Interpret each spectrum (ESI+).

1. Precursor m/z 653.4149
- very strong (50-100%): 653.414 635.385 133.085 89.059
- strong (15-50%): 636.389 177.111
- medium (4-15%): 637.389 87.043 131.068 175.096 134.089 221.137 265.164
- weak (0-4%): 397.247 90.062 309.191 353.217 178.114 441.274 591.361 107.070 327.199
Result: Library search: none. No formula scored well. Fragments with one fitting formula: 89.059 C4H9O2+, 87.043 C4H7O2+. Possible markers: 89.059 (polyethylene glycol unit). RT = 3.1 min

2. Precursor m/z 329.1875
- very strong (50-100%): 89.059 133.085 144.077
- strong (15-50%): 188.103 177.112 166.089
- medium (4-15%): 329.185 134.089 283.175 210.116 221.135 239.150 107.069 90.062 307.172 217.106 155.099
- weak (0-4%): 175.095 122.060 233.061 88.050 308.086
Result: Best ion formula, uncertain: C19H25N2O3+. This scan alone may not settle the call. RT = 3.1 min

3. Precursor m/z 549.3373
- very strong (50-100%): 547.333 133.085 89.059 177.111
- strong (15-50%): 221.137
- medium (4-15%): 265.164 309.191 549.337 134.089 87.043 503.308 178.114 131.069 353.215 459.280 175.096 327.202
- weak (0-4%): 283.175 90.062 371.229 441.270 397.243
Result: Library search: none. No formula scored well. Fragments with one fitting formula: 89.059 C4H9O2+, 87.043 C4H7O2+. Possible markers: 89.059 (polyethylene glycol unit). RT = 2.9 min

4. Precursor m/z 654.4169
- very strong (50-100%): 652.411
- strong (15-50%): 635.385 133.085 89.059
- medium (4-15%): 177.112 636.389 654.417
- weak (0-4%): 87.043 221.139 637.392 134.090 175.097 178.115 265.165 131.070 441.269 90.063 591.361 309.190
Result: [M+NH4]+ of C28H58O15; best candidate, uncertain: HO-PEG14-OH, OCCOCCOCCOCCOCCOCCOCCOCCOCCOCCOCCOCCOCCOCCO. The selected precursor is its M+2 isotope peak. RT = 3.1 min

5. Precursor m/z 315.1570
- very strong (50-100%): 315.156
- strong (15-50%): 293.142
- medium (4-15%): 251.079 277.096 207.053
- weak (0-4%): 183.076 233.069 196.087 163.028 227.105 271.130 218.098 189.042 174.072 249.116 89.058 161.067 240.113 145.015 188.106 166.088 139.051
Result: Best ion formula, uncertain: C19H23O4+. This scan alone may not settle the call. RT = 3.0 min

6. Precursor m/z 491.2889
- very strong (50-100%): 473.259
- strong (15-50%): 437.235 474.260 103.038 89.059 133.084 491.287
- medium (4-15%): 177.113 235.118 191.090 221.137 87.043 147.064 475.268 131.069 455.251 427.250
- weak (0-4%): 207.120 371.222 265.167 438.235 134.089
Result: Best ion formula, uncertain: C28H44O5P+. This spectrum alone may not be enough to confirm it. RT = 2.8 min

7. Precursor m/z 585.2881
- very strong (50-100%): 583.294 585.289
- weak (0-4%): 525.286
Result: Best ion formula, uncertain: C24H50KO13+. This scan alone may not settle the call. RT = 2.9 min

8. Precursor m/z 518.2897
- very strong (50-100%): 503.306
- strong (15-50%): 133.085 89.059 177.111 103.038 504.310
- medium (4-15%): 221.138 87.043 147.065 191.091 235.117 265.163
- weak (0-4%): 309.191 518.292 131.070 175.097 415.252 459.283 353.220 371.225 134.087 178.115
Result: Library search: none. No formula scored well. Fragments with one fitting formula: 103.038 C4H7O3+, 89.059 C4H9O2+. Possible markers: 89.059 (polyethylene glycol unit). RT = 2.9 min

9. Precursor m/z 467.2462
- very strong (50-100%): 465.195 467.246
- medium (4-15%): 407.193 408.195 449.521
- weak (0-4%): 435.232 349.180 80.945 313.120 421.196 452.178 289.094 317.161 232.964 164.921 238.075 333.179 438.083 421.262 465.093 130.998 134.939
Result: Best ion formula, uncertain: C19H40NaO11+. Another ion of the same compound would help confirm this. RT = 2.7 min

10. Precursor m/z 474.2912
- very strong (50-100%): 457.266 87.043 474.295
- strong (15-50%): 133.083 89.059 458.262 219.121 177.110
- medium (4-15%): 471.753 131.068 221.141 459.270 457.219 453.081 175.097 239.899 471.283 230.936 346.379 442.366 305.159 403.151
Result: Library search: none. No formula scored well. Neutral losses: NH3 to 457.266. Fragments with one fitting formula: 89.059 C4H9O2+, 87.043 C4H7O2+. Possible markers: 89.059 (polyethylene glycol unit). RT = 3.1 min

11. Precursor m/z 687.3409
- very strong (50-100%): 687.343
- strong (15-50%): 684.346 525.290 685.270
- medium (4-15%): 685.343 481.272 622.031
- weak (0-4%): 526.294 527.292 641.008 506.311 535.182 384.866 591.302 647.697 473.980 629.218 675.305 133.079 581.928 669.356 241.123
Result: Best ion formula, uncertain: C28H56NaO17+. This scan alone may not settle the call. RT = 2.7 min

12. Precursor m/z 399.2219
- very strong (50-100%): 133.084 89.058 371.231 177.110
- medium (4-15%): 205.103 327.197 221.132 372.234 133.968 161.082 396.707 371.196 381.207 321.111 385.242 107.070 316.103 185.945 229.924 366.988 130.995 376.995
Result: Composition C17H35O10+; not identified further. This scan alone may not settle the call. RT = 2.8 min

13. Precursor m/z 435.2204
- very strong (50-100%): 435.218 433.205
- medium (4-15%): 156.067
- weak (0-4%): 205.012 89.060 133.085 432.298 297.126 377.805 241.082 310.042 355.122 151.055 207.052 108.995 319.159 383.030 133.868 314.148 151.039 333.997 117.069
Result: Best ion formula, uncertain: C18H36NaO10+. Another ion of the same compound would help confirm this. RT = 3.0 min

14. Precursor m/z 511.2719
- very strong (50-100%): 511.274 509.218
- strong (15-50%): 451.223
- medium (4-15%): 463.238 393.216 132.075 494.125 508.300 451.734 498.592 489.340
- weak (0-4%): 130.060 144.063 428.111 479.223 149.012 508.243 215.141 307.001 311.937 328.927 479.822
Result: Best ion formula, uncertain: C21H44NaO12+. Another ion of the same compound would help confirm this. RT = 2.8 min

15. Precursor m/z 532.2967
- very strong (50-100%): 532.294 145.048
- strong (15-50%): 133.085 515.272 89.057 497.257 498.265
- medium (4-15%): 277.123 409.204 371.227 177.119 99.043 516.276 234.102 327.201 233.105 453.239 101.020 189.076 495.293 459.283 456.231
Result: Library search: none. No formula scored well. Neutral losses: H2O + NH3 to 497.257. RT = 3.0 min

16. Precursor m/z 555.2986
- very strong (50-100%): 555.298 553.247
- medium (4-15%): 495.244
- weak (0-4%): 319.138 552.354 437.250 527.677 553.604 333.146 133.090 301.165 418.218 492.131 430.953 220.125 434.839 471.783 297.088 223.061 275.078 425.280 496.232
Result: Best ion formula, uncertain: C23H48NaO13+. Another ion of the same compound would help confirm this. RT = 2.9 min

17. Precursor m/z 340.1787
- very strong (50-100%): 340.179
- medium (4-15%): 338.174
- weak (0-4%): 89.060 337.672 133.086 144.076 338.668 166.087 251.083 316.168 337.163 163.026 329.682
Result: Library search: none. No formula scored well. Fragments with one fitting formula: 144.076 C5H10N3O2+, 133.086 C6H13O3+, 89.060 C4H9O2+. Possible markers: 133.086 (polyethylene glycol unit), 89.060 (polyethylene glycol unit). RT = 3.1 min

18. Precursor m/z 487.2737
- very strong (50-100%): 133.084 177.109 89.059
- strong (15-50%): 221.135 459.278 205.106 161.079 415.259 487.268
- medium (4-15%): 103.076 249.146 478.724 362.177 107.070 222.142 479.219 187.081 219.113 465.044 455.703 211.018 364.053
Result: Best ion formula, uncertain: C21H43O12+. This scan alone may not settle the call. Some main peaks are unassigned, so the spectrum may be mixed. RT = 3.0 min

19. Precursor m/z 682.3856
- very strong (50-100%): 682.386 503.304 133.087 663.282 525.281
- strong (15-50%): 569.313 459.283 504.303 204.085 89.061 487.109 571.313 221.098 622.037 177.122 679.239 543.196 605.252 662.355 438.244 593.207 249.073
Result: Composition C28H60NO17+; not identified further. This scan alone may not settle the call. RT = 2.7 min

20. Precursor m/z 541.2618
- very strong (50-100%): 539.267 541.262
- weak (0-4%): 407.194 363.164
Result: Best ion formula, uncertain: C22H46KO12+. Another ion of the same compound would help confirm this. RT = 2.8 min

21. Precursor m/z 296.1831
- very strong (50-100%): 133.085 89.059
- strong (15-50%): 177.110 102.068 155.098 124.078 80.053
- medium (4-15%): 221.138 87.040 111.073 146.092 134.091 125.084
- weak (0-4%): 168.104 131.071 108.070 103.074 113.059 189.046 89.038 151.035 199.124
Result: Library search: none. No formula scored well. Fragments with one fitting formula: 146.092 C5H12N3O2+, 89.059 C4H9O2+. Possible markers: 89.059 (polyethylene glycol unit). RT = 3.0 min

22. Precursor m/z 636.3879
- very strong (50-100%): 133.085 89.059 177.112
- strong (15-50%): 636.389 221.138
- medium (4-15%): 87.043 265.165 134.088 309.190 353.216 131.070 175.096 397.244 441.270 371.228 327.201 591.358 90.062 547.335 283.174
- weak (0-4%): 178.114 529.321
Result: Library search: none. No formula scored well. Fragments with one fitting formula: 89.059 C4H9O2+, 87.043 C4H7O2+. Possible markers: 89.059 (polyethylene glycol unit). RT = 3.1 min

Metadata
Sample origin: Homo sapiens
Acquired on: maXis
Study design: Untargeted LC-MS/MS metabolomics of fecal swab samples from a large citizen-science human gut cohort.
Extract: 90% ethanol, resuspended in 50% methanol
Clinical group: healthy
Material: feces
Dataset: AmericanGut3K dataset
Keywords: Fecal
